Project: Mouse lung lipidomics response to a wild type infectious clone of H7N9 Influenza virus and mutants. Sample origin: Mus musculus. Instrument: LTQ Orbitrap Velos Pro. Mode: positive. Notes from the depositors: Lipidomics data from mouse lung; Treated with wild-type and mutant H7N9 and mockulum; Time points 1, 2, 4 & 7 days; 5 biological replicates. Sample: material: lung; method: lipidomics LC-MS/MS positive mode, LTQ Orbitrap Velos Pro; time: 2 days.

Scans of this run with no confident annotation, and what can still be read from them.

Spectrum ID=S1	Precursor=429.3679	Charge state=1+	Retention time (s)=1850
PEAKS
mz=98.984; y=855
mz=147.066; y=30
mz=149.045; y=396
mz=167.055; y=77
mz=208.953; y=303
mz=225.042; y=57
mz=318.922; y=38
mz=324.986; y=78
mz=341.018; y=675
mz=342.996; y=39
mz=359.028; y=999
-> Reads as siloxane background ion. Confidence 0.95.

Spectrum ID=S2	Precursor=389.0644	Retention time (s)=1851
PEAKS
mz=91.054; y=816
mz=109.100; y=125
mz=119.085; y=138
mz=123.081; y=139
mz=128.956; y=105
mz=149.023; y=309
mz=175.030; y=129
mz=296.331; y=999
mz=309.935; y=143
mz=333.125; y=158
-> Low-mass fragments fit 119.085 C9H11+, 91.054 C7H7+. Possible markers: 91.054 (benzyl or tropylium).

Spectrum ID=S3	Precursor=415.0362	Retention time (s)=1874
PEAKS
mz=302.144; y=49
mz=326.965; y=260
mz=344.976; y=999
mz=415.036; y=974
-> Reads as inorganic or metal-containing ion. Confidence 0.80.

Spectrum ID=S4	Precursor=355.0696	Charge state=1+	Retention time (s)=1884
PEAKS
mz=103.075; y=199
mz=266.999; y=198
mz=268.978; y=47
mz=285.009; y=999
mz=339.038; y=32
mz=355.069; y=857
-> Reads as siloxane background ion. Confidence 0.95.

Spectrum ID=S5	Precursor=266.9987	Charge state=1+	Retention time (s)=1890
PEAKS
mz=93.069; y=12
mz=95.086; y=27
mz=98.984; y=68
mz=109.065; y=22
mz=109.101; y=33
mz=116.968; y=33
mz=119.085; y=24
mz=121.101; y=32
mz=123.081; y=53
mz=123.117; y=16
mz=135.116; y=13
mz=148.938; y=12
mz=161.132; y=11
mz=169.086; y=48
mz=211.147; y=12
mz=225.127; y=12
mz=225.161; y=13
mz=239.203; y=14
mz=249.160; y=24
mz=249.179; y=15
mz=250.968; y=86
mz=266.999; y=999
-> Unassigned.

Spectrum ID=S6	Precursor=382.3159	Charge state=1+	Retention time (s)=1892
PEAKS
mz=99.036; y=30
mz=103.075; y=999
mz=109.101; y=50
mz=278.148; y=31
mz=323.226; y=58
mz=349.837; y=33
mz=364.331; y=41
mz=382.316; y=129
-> Low-mass fragments fit 103.075 C5H11O2+.

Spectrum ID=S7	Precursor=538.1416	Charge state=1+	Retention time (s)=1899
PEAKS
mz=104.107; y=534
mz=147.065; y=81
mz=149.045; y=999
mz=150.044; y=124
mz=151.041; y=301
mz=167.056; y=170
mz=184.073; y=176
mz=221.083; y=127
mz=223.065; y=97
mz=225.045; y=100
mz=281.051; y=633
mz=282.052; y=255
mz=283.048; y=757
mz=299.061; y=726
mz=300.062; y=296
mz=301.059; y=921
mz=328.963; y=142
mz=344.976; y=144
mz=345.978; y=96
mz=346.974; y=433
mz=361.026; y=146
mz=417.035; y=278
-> Low-mass fragments fit 104.107 C5H14NO+. Possible markers: 104.107 (choline).

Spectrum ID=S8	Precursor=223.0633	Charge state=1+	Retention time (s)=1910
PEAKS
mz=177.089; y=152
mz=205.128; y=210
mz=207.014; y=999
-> Reads as siloxane background ion. This scan alone may not settle the call. Confidence 0.93.

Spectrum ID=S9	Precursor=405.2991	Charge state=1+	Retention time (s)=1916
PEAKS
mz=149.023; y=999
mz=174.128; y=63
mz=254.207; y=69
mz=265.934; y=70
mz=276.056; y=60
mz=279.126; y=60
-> Low-mass fragments fit 174.128 C12H16N+. Tentative formulas, best first: C25H41O4+ (score 0.25, explains 44%).

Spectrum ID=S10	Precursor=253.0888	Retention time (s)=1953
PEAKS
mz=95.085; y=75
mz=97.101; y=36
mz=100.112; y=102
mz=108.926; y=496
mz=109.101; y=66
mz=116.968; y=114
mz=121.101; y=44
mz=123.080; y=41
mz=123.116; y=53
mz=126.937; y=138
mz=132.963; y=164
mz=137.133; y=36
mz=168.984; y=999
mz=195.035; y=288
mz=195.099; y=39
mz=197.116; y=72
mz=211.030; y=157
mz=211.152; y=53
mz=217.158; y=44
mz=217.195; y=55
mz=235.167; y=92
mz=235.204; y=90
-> Low-mass fragments fit 123.116 C9H15+, 109.101 C8H13+, 95.085 C7H11+.

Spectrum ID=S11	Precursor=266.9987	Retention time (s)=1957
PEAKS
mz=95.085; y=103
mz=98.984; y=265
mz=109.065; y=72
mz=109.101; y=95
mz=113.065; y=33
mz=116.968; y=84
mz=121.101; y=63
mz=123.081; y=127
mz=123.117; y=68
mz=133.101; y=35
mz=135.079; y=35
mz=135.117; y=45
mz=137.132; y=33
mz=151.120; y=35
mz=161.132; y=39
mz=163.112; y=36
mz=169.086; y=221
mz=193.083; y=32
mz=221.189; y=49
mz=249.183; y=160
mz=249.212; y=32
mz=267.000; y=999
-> No confident match or formula.

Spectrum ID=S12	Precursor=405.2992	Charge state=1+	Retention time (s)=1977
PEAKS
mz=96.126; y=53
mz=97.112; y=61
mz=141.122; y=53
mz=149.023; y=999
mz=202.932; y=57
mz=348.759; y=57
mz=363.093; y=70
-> Best ion formula, uncertain: C25H41O4+. Confidence 0.66.
Fragment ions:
  m/z 149.023 C8H5O3+
Structure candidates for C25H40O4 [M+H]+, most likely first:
  2-(3,14-dimethylpentadecan-4-yloxycarbonyl)benzoic acid, CCC(C)C(CCCCCCCCCC(C)C)OC(=O)c1ccccc1C(=O)O (11%)
  2-(5-ethyl-13-methyltetradecan-7-yl)oxycarbonylbenzoic acid, CCCCC(CC)CC(CCCCCC(C)C)OC(=O)c1ccccc1C(=O)O (6%)
  2-(3-methylhexadecan-4-yloxycarbonyl)benzoic acid, CCCCCCCCCCCCC(OC(=O)c1ccccc1C(=O)O)C(C)CC (4%)
  2-(5-ethyl-13-methyltetradecan-6-yl)oxycarbonylbenzoic acid, CCCCC(CC)C(CCCCCCC(C)C)OC(=O)c1ccccc1C(=O)O (3%)
  other (76%)

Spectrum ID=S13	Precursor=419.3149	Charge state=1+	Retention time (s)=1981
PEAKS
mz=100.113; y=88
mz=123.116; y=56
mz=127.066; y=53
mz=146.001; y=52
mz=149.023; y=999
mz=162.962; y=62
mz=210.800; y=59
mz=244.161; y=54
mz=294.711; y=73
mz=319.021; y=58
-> Ion C26H43O4+, likely [M+H]+ of C26H42O4; structure open. Likely class: Benzene and substituted derivatives. Confidence 0.70.
Fragment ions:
  m/z 123.116 C9H15+
  m/z 149.023 C8H5O3+
Structure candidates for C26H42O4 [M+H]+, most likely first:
  Diisononyl phthalate, CC(C)CCCCCCOC(=O)c1ccccc1C(=O)OCCCCCCC(C)C (22%)
  Octyl decyl phthalate, CCCCCCCCCCOC(=O)c1ccccc1C(=O)OCCCCCCCC (5%)
  2-O-(5-methylhexyl) 1-O-undecyl benzene-1,2-dicarboxylate, CCCCCCCCCCCOC(=O)c1ccccc1C(=O)OCCCCC(C)C (4%)
  1-O-dodecyl 2-O-(4-methylpentyl) benzene-1,2-dicarboxylate, CCCCCCCCCCCCOC(=O)c1ccccc1C(=O)OCCCC(C)C (3%)
  Dinonyl phthalate, CCCCCCCCCOC(=O)c1ccccc1C(=O)OCCCCCCCCC (3%)
  other (63%)

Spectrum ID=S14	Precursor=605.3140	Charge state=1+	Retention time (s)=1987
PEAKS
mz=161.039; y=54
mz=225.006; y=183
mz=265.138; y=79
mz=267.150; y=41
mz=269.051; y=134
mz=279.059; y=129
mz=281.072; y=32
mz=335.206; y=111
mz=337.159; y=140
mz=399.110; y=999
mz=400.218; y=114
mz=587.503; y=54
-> Ion C33H51O6P2+, likely [M+H]+ of C33H50O6P2; structure open. This scan alone may not settle the call. Confidence 0.72.
Fragment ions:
  m/z 399.110 C18H25O6P2+
Structure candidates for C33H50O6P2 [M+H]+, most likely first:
  Bis (2,4-di-tert-butylphenyl) pentaerythritol diphosphite, CC(C)(C)c1ccc(OP2OCC3(CO2)COP(Oc2ccc(C(C)(C)C)cc2C(C)(C)C)OC3)c(C(C)(C)C)c1 (30%)
  CC(C)Cc1ccc(OP2OCC3(CO2)COP(Oc2ccc(C(C)(C)C)cc2C(C)(C)C)OC3)c(C(C)(C)C)c1 (3%)
  other (67%)

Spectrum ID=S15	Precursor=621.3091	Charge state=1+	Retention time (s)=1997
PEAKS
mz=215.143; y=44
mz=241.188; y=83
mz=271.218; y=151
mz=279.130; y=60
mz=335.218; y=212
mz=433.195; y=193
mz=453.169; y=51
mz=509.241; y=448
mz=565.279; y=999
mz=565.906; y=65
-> Ion formula C33H51O7P2+; adduct and structure open. This scan alone may not settle the call.

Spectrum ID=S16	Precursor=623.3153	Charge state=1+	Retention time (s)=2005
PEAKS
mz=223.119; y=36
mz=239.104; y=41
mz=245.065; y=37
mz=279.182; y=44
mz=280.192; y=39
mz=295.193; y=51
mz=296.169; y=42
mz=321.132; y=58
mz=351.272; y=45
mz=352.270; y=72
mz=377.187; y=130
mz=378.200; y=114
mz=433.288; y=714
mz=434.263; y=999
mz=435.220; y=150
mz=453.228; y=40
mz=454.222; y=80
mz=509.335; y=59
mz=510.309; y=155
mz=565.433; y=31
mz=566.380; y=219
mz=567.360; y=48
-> Best ion formula, uncertain: C33H51O7P2+. What was isolated is the M+2 isotope of that ion.

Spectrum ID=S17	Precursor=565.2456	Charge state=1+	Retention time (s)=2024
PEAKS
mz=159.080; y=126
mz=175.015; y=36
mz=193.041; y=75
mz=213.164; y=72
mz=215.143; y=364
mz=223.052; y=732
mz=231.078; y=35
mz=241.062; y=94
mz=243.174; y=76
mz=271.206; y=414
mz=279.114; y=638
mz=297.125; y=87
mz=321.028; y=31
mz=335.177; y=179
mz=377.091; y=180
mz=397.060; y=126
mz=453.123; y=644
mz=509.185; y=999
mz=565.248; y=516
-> Best ion formula, uncertain: C29H43O7P2+. Confidence 0.58.
Fragment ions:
  m/z 159.080 C11H11O+
  m/z 213.164 C16H21+
  m/z 215.143 C15H19O+
  m/z 223.052 C11H12O3P+
  m/z 241.062 C11H14O4P+
  m/z 243.174 C17H23O+
  m/z 271.206 C19H27O+
  m/z 279.114 C15H20O3P+
  m/z 297.125 C15H22O4P+
  m/z 335.177 C19H28O3P+
  m/z 377.091 C15H23O7P2+
  m/z 397.060 C17H19O7P2+
  m/z 453.123 C21H27O7P2+
  m/z 509.185 C25H35O7P2+ loss of C4H8
  m/z 565.248 C29H43O7P2+ (precursor)

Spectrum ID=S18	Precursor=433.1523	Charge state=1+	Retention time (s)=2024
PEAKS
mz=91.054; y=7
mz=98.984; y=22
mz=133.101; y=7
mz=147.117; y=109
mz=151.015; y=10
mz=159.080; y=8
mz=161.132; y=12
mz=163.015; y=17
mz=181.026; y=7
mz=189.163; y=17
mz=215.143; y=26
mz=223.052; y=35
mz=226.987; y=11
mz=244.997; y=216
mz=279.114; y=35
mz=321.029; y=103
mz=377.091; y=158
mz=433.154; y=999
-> Precursor loses C4H8 to 377.091. Low-mass fragments fit 161.132 C12H17+, 147.117 C11H15+. Tentative formulas, best first: C19H31O7P2+ (score 0.34, explains 100%); C24H27NaO4P+ (score 0.08, explains 100%).

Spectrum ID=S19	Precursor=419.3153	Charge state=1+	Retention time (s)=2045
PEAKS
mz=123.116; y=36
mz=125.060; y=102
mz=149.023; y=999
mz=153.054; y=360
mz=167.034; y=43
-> Ion C26H43O4+, likely [M+H]+ of C26H42O4; structure open. Confidence 0.86.
Fragment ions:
  m/z 125.060 C7H9O2+
  m/z 149.023 C8H5O3+
  m/z 153.054 C8H9O3+
  m/z 167.034 C8H7O4+
Structure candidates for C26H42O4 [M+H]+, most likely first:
  (4-formyl-2-methoxyphenyl) octadecanoate, CCCCCCCCCCCCCCCCCC(=O)Oc1ccc(C=O)cc1OC (25%)
  Diisononyl phthalate, CC(C)CCCCCCOC(=O)c1ccccc1C(=O)OCCCCCCC(C)C (7%)
  other (68%)

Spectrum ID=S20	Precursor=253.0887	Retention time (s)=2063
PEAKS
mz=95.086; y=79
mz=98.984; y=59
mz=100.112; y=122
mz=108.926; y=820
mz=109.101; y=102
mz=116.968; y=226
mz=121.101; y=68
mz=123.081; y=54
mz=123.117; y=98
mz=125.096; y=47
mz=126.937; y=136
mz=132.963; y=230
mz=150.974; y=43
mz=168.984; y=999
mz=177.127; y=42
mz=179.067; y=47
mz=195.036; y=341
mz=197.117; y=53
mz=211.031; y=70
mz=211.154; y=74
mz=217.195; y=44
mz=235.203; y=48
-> Low-mass fragments fit 123.117 C9H15+, 123.081 C8H11O+, 121.101 C9H13+, 109.101 C8H13+, 95.086 C7H11+.

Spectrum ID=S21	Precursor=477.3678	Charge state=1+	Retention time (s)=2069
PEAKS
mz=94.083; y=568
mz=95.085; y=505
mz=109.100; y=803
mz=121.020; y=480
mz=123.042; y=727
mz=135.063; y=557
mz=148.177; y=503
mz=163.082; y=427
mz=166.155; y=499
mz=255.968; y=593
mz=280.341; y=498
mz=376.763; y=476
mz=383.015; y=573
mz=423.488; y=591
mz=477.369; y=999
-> Best ion formula, uncertain: C28H49N2O4+. This scan alone may not settle the call.

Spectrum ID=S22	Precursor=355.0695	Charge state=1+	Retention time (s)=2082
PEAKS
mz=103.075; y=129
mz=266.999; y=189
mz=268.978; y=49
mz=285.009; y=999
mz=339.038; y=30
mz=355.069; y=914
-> Reads as siloxane background ion. Confidence 0.95.
